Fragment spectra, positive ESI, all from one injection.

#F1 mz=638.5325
297.239   1000 (C18H33O3+) / 279.229   563 (C18H31O2+) / 298.243   200 / 251.236   156 (C17H31O+) / 635.520   130 / 183.141   124 / 636.520   89 / 638.530   88 (C38H72NO6+ (precursor)) /
299.244   72 / 280.241   65 / 279.190   53 / 123.117   47 (C9H15+) / 635.422   45 / 169.159   44 (C11H21O+)
Best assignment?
Best ion formula, uncertain: C38H72NO6+. Confidence 0.65. It comes off at 572 s.

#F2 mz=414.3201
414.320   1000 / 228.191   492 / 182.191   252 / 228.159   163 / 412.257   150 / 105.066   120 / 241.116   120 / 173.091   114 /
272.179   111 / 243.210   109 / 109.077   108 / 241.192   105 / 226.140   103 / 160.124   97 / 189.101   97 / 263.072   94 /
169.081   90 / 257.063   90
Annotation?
Composition C23H44NO5+; not identified further. This scan alone may not settle the call. It comes off at 269 s.

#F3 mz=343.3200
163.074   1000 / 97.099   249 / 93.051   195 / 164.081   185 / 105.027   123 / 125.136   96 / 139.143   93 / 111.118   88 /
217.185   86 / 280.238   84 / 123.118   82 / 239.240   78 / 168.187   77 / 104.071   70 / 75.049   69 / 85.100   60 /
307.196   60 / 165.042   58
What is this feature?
Best ion formula, uncertain: C21H43O3+. It comes off at 462 s.

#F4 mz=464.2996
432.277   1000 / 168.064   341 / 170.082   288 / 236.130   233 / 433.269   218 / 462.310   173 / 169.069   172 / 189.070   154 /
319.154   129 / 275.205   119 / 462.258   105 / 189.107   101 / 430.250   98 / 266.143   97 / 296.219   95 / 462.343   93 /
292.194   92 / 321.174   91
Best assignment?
Neutral losses: CH4O to 432.277. No confident formula. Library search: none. It comes off at 276 s.

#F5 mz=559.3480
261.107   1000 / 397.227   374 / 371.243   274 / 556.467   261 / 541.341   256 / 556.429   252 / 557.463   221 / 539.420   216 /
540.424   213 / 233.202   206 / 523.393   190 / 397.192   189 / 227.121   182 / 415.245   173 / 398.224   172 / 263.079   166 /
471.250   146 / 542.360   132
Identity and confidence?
Best ion formula, uncertain: C29H51O10+. This scan alone may not settle the call. Some main peaks are unassigned, so the spectrum may be mixed. It comes off at 382 s.

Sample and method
Organism: Homo sapiens
Mass spectrometer: maXis
Preparation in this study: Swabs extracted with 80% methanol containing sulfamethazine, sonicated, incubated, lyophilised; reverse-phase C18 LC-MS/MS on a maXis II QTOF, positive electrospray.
Treatment: decomposition of donor body outdoors
Extract: 80% methanol
Clinical group: deceased
Material: skin swab
Method: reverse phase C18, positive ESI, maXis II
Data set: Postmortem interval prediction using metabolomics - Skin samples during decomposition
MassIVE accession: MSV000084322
